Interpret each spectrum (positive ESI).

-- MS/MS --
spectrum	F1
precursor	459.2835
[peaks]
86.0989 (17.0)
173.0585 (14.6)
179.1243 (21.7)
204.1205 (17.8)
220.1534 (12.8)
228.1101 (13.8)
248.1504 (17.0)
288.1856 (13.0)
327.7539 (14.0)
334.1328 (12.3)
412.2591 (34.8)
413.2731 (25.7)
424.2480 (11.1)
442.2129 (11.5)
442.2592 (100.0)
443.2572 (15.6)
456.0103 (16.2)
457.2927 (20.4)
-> Best ion formula, uncertain: C20H43O11+. A better scan would help confirm this. Some main peaks are unassigned, so the spectrum may be mixed. Elutes at 2.5 min.

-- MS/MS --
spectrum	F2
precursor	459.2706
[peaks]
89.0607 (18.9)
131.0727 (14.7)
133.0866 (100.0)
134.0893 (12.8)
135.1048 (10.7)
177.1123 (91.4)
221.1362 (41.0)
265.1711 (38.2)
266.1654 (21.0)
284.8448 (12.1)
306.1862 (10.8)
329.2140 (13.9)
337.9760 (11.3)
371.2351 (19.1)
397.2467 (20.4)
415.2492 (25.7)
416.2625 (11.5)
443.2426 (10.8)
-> Losses from the precursor: HNCO to 416.2625. Low-mass fragments fit 89.0607 C4H9O2+. Commonly read as 89.0607 (polyethylene glycol unit), though other structures fit. No confident formula. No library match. Elutes at 2.7 min.

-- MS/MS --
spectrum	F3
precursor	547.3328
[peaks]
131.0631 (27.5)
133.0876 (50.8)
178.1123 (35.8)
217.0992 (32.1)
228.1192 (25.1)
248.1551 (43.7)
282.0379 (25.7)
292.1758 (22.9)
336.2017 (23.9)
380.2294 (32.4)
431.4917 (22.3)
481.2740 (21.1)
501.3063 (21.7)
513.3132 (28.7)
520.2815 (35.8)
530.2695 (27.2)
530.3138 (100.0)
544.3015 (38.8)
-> Best ion formula, uncertain: C24H51O13+. A better scan would help confirm this. Some main peaks are unassigned, so the spectrum may be mixed. Elutes at 2.8 min.

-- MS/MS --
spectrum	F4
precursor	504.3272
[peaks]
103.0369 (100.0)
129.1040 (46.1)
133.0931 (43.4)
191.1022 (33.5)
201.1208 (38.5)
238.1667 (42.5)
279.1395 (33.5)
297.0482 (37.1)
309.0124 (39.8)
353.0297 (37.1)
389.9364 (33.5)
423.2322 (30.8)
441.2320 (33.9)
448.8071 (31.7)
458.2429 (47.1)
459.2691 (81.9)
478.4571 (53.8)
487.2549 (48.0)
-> Losses from the precursor: C2H7N to 459.2691. Low-mass fragments fit 103.0369 C4H7O3+. No confident formula. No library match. Elutes at 2.8 min.

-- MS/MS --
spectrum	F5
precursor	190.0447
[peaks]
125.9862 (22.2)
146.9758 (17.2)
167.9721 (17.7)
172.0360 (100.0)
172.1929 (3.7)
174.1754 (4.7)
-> Ranked ion formulas (unconfirmed): C5H8N3O5+ (37% of fragment height). The first would be C5H7N3O5 as [M+H]+. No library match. Elutes at 2.8 min.

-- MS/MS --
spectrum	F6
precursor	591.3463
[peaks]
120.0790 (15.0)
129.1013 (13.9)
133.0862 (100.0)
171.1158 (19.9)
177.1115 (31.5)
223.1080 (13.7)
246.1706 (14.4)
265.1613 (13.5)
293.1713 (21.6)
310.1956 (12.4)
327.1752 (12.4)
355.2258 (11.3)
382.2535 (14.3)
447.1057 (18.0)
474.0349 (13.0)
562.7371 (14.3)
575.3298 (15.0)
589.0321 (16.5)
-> Ranked ion formulas (unconfirmed): C28H51N2O11+ (77% of fragment height); C32H51N2O6S+ (77% of fragment height); C35H47N2O6+ (77% of fragment height). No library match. Elutes at 3.0 min.

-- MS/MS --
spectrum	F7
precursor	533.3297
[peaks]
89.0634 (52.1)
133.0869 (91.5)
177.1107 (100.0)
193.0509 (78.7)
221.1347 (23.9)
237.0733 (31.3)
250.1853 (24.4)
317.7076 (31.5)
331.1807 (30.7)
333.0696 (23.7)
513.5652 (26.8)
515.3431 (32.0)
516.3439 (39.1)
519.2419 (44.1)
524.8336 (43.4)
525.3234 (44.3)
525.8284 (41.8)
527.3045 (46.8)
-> Best ion formula, uncertain: C27H49O10+. This spectrum alone may not be enough to confirm it. Some main peaks are unassigned, so the spectrum may be mixed. Elutes at 3.5 min.

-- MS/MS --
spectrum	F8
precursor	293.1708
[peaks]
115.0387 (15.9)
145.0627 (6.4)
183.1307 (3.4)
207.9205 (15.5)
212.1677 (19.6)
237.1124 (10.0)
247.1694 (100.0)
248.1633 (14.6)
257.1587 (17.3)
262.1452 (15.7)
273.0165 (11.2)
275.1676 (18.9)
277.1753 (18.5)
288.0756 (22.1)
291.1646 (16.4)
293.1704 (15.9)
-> Composition C17H25O4+; not identified further. A better scan would help confirm this. Elutes at 3.9 min.

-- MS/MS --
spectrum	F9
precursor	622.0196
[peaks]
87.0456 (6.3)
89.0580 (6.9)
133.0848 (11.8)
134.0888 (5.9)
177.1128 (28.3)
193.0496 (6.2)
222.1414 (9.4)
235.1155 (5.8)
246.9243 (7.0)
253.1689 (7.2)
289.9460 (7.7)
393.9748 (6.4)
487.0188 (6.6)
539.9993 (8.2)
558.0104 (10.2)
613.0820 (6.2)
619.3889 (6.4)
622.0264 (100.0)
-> Low-mass fragments fit 89.0580 C4H9O2+, 87.0456 C4H7O2+. Commonly read as 89.0580 (polyethylene glycol unit), though other structures fit. No confident formula. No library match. Elutes at 4.0 min.

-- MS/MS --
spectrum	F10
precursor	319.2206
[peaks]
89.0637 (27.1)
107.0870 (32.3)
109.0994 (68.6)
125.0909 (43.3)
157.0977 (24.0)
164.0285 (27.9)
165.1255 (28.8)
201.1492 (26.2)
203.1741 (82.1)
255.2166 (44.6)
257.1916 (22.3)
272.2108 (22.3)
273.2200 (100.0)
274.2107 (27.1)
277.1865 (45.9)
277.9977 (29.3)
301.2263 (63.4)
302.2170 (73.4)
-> Low-mass fragments fit 107.0870 C8H11+. No confident formula. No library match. Elutes at 4.3 min.

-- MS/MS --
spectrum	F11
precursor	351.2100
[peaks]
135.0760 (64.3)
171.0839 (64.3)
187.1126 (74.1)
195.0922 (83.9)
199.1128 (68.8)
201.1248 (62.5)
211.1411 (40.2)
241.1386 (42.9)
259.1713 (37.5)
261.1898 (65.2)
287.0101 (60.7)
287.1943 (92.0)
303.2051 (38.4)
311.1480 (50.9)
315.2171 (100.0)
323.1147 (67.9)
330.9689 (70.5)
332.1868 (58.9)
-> Losses from the precursor: CH4S to 303.2051, CH2O2 + H2O to 287.1943. No confident formula. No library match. Elutes at 4.4 min.

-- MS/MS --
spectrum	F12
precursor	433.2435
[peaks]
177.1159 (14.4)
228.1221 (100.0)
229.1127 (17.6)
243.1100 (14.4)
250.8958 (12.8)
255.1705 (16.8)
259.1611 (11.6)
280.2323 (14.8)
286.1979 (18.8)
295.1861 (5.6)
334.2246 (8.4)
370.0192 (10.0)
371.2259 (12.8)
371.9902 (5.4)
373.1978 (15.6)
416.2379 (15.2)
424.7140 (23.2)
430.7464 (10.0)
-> Best ion formula, uncertain: C21H37O9+. A better scan would help confirm this. Some main peaks are unassigned, so the spectrum may be mixed. Elutes at 4.4 min.

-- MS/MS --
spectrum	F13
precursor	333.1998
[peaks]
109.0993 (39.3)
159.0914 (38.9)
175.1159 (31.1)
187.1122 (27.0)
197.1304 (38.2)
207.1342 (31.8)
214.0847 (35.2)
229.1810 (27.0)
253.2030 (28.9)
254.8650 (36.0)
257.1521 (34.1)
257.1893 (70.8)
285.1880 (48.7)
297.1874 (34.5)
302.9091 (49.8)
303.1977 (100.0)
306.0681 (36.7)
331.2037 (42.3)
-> Best ion formula, uncertain: C20H27O4+. The selected precursor is its M+2 isotope peak. Elutes at 4.4 min.

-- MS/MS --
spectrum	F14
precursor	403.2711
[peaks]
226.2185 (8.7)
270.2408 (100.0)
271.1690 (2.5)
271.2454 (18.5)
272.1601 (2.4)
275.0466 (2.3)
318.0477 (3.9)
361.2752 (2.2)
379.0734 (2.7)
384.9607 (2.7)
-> Ranked ion formulas (unconfirmed): C22H35N4O3+ (64% of fragment height). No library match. Elutes at 4.5 min.

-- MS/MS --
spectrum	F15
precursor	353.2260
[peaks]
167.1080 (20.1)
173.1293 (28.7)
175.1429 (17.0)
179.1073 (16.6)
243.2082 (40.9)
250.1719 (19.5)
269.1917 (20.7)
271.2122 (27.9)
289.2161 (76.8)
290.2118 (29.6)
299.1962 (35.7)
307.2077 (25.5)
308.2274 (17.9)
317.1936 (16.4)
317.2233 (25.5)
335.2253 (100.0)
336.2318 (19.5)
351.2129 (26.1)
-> Best ion formula, uncertain: C20H31O5+. The selected precursor is its M+2 isotope peak. Elutes at 4.5 min.

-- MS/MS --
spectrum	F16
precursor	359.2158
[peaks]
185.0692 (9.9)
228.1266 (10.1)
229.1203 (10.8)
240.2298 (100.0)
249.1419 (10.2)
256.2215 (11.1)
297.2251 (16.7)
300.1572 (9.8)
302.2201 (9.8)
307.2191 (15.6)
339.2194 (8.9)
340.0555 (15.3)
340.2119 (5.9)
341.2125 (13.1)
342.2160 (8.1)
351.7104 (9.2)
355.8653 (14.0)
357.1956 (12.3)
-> Best ion formula, uncertain: C20H32NaO4+. This ion alone may not settle the call. Some main peaks are unassigned, so the spectrum may be mixed. Elutes at 4.5 min.

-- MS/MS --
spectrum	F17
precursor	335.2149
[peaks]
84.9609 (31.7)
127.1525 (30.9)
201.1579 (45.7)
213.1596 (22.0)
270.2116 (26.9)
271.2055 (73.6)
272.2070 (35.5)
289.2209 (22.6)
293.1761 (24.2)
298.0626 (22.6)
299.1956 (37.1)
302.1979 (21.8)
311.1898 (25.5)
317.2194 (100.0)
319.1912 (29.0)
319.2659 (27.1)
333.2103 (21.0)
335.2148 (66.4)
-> Losses from the precursor: 2 H2O to 299.1956. No confident formula. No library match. Elutes at 4.5 min.

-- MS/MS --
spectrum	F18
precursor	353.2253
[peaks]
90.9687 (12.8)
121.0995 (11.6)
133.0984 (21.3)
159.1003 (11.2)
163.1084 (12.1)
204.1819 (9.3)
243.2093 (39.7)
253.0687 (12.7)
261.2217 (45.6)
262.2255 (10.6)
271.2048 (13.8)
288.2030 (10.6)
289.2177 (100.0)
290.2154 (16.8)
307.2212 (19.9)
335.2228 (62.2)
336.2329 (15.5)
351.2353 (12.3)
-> Best ion formula, uncertain: C20H31O5+. The selected precursor is its M+2 isotope peak. Elutes at 4.5 min.

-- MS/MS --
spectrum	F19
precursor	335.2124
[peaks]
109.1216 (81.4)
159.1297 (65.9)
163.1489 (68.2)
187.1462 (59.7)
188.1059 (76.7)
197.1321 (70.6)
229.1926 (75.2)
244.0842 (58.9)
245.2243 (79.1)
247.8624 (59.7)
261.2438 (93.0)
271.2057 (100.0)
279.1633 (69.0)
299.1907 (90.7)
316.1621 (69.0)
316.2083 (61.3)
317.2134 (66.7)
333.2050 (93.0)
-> Losses from the precursor: 2 H2O to 299.1907. Low-mass fragments fit 163.1489 C12H19+. No confident formula. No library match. Elutes at 4.6 min.

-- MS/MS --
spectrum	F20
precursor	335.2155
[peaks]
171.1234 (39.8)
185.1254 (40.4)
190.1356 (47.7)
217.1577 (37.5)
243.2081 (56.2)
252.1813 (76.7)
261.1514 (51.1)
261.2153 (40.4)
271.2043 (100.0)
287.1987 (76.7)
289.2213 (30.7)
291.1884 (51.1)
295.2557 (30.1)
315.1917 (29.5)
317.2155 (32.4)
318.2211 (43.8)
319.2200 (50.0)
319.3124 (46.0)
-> Best ion formula, uncertain: C20H29O4+. The selected precursor is its M+2 isotope peak. Elutes at 4.6 min.

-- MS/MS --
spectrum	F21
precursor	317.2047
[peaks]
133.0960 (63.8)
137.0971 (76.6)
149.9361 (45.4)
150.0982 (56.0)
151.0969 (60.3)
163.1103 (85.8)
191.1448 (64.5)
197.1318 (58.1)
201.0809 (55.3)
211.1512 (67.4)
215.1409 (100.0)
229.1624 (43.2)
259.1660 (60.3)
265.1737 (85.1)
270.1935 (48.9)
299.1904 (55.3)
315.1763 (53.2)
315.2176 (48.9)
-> Ranked ion formulas (unconfirmed): C15H29N2O5+ (58% of fragment height). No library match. Elutes at 4.6 min.

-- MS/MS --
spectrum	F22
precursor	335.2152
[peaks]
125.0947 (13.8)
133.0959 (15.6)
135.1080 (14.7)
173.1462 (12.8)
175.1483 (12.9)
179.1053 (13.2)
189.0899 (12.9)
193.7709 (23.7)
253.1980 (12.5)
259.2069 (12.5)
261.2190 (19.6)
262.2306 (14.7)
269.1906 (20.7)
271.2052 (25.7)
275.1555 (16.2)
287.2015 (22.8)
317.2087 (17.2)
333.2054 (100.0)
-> Best ion formula, uncertain: C20H29O4+. The selected precursor is its M+2 isotope peak. Elutes at 4.6 min.

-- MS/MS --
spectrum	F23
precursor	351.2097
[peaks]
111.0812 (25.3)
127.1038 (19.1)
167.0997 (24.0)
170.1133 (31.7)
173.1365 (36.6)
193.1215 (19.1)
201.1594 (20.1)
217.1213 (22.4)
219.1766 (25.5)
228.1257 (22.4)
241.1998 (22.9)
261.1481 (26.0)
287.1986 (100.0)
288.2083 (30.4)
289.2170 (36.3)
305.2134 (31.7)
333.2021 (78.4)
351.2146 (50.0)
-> Best ion formula, uncertain: C20H29O5+. The selected precursor is its M+2 isotope peak. Elutes at 4.7 min.

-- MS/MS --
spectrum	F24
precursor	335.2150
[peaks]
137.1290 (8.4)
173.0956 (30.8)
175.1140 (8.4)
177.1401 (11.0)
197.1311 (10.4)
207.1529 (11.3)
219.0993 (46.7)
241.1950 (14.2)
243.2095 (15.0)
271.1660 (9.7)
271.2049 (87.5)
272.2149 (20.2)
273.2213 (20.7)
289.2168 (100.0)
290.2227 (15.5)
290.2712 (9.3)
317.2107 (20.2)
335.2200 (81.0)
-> Best ion formula, uncertain: C15H31N2O6+. This spectrum alone may not be enough to confirm it. Some main peaks are unassigned, so the spectrum may be mixed. Elutes at 4.7 min.

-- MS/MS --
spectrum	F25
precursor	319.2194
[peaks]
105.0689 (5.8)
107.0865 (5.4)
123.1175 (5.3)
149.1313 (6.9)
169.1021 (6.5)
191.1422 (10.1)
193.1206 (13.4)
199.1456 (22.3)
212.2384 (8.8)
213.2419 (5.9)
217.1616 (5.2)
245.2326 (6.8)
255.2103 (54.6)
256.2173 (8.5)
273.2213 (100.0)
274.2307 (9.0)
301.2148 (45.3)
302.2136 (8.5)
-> Low-mass fragments fit 123.1175 C9H15+, 107.0865 C8H11+. No confident formula. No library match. Elutes at 4.8 min.

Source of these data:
Instrument: maXis
Preparation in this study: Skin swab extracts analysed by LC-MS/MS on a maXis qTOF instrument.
Run type: pooled QC
Data set: skin swabs
